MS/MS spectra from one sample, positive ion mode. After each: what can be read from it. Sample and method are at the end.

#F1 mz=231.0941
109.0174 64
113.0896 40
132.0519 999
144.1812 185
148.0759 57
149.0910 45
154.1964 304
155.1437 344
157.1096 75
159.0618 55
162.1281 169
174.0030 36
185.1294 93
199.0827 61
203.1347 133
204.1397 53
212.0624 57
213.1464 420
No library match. No formula scored well. It comes off at 3.1 min.

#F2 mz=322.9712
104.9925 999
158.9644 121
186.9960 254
Probably not a sample metabolite as such: salt cluster ion, C6H6O6F3Na4+. (p = 0.80). It comes off at 2.9 min.

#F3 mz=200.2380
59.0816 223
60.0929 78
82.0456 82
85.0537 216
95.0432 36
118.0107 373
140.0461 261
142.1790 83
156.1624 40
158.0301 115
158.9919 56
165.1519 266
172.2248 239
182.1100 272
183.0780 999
Best ion formula, uncertain: C13H30N+. This scan alone may not settle the call. Much of the strong signal is not assigned to this ion. It comes off at 4.0 min.

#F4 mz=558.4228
117.0914 187 C6H13O2+
133.0863 101 C6H13O3+
171.1386 999 C10H19O2+
175.1337 59 C9H19O3+
Tentatively PPG (9), CC(O)COC(C)COC(C)COC(C)COC(C)COC(C)COC(C)COC(C)COC(C)CO or a related isomer (C27H56O10, [M+NH4]+). (p = 0.64). It comes off at 3.7 min.

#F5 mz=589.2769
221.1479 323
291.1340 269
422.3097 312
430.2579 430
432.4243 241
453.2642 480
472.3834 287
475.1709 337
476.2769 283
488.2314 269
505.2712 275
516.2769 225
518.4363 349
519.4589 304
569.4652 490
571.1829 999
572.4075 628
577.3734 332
Composition C30H41N2O10+; not identified further. Another ion of the same compound would help confirm this. It comes off at 3.9 min.

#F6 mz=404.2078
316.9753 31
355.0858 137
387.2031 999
Best ion formula, uncertain: C22H30NO6+. Another ion of the same compound would help confirm this. It comes off at 3.6 min.

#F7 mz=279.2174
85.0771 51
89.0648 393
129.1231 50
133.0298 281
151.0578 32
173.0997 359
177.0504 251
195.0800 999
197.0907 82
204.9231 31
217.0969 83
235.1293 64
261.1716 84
Composition C14H31O5+; not identified further. This scan alone may not settle the call. Much of the strong signal is not assigned to this ion. It comes off at 3.8 min.

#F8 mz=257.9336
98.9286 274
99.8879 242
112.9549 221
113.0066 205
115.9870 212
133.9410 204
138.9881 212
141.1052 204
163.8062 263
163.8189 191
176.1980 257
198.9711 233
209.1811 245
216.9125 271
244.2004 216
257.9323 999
Likely inorganic or metal-containing ion. (p = 0.65). It comes off at 1.0 min.

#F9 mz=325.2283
91.0545 376 C7H7+ benzyl/tropylium
233.1657 808 C14H21N2O+
325.2286 999 C21H29N2O+ precursor
Likely Denatonium, CC[N+](CC)(CC(=O)Nc1c(C)cccc1C)Cc1ccccc1 (C21H29N2O, [M]+). Likely class: Carboxylic acids and derivatives. (p = 0.90). It comes off at 3.2 min.
Structure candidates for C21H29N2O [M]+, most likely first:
- Denatonium, CC[N+](CC)(CC(=O)Nc1c(C)cccc1C)Cc1ccccc1 (0.90)
- none of these (0.10)

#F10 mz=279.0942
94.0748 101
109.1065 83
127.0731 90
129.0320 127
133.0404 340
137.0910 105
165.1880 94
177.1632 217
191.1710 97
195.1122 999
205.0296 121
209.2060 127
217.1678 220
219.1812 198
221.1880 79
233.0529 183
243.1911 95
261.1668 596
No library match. No formula scored well. Precursor loses C2H6O to 233.0529. It comes off at 3.6 min.

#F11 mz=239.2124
72.0317 40
112.1459 211
133.0607 143
157.1343 999 C8H17N2O+
193.2340 33
195.1701 40
203.2108 33
211.0706 80
221.0686 245
Best ion formula, uncertain: C14H27N2O+. (p = 0.57). It comes off at 4.2 min.

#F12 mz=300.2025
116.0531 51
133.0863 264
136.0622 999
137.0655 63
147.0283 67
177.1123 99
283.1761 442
Composition C12H30NO7+; not identified further. This scan alone may not settle the call. It comes off at 2.4 min.

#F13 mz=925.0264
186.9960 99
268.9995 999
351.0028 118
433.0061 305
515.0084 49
Probably not a sample metabolite as such: salt cluster ion, C22H33O22Na12+. (p = 0.71). It comes off at 2.7 min.

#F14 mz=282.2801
95.0855 41 C7H11+
97.1013 81 C7H13+
100.0758 45 C5H10NO+
109.1014 43 C8H13+
111.0806 32 C7H11O+
111.1170 58 C8H15+
114.0916 63 C6H12NO+
121.1016 41 C9H13+
125.0965 33 C8H13O+
128.1072 63 C7H14NO+
135.1173 60 C10H15+
142.1230 45 C8H16NO+
149.1329 51 C11H17+
156.1387 33 C9H18NO+
163.1488 45
247.2428 186 C18H31+
265.2534 195 C18H33O+
282.2799 999 C18H36NO+ precursor
Tentatively the lipid FA 18:1 amide (C18H35NO, [M+H]+). (p = 0.61). It comes off at 2.2 min.

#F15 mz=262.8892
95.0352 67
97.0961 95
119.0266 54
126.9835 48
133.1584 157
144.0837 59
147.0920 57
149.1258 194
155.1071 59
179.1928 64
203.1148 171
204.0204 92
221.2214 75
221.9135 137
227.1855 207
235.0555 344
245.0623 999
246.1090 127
Likely inorganic or metal-containing ion. This scan alone may not settle the call. (p = 0.78). It comes off at 1.4 min.

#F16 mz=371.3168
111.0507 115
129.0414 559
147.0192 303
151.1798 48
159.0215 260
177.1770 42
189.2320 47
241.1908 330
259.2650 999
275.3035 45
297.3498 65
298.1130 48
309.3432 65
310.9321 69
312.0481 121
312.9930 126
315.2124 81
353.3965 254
Best ion formula, uncertain: C22H43O4+. Much of the strong signal is not assigned to this ion. It comes off at 1.0 min.

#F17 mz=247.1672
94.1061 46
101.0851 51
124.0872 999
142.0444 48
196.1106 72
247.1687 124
The ion at 124.0872 would be the monomer if this is a proton-bound dimer. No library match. Formula candidates: C12H19N6+ 0.15. Small ions: 124.0872 C6H10N3+. It comes off at 1.8 min.

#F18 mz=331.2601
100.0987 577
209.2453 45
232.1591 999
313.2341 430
Best ion formula, uncertain: C17H35N2O4+. This scan alone may not settle the call. It comes off at 3.1 min.

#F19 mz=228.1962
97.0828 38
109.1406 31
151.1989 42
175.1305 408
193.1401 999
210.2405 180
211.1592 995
Best ion formula, uncertain: C13H26NO2+. This scan alone may not settle the call. Much of the strong signal is not assigned to this ion. It comes off at 3.4 min.

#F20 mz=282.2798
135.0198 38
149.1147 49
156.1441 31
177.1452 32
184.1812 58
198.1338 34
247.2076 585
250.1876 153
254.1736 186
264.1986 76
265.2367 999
Best ion formula, uncertain: C18H36NO+. Much of the strong signal is not assigned to this ion. It comes off at 3.3 min.

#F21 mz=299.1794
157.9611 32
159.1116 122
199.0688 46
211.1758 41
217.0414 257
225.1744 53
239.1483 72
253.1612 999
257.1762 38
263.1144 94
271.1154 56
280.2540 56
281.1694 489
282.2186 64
Best ion formula, uncertain: C15H27N2O2S+. Another ion of the same compound would help confirm this. It comes off at 4.0 min.

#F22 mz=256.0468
194.0102 999 C9H8NS2+
256.0472 392 C11H14NO2S2+ precursor
C11H14NO2S2+; most likely C11H13NO2S2 as [M+H]+. No structure assigned. This scan alone may not settle the call. (p = 0.92). It comes off at 3.3 min.
Structure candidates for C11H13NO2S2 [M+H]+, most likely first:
- 2-[2-(1,3-benzothiazol-2-ylsulfanyl)ethoxy]ethanol, OCCOCCSc1nc2ccccc2s1 (0.43)
- none of these (0.57)

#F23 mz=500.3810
99.0808 44 C6H11O+
115.0755 78 C6H11O2+
117.0912 999 C6H13O2+
175.1333 368 C9H19O3+
233.1753 109 C12H25O4+
Likely PPG (8), CC(O)COC(C)COC(C)COC(C)COC(C)COC(C)COC(C)COC(C)CO (C24H50O9, [M+NH4]+). Likely class: Organooxygen compounds. (p = 0.76). It comes off at 3.3 min.
Structure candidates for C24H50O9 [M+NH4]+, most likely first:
- PPG (8), CC(O)COC(C)COC(C)COC(C)COC(C)COC(C)COC(C)COC(C)CO (0.76)
- OCCCOCCCOCCCOCCCOCCCOCCCOCCCOCCCO (0.05)
- CC(O)COC(C)COC(C)COC(C)COCC(C)OCC(C)OCC(C)OCC(C)O (0.04)
- none of these (0.15)

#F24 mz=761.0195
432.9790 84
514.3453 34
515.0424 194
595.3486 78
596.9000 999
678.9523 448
Probably not a sample metabolite as such: salt cluster ion, C18H27O18Na10+. This scan alone may not settle the call. (p = 0.74). It comes off at 2.6 min.

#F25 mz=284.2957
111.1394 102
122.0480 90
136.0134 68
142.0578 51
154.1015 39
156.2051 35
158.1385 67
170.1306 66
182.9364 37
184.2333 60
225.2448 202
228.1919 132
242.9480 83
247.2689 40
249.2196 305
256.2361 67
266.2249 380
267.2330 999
Best ion formula, uncertain: C18H38NO+. Much of the strong signal is not assigned to this ion. It comes off at 1.7 min.

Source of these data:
Species: Homo sapiens
Acquired on: LTQ Orbitrap Velos
Study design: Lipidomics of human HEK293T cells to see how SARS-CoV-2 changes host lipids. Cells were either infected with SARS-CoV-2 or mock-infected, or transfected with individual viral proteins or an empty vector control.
Treatment: mock infection
Strain: HEK293T-ACE2
Material: cells
Title: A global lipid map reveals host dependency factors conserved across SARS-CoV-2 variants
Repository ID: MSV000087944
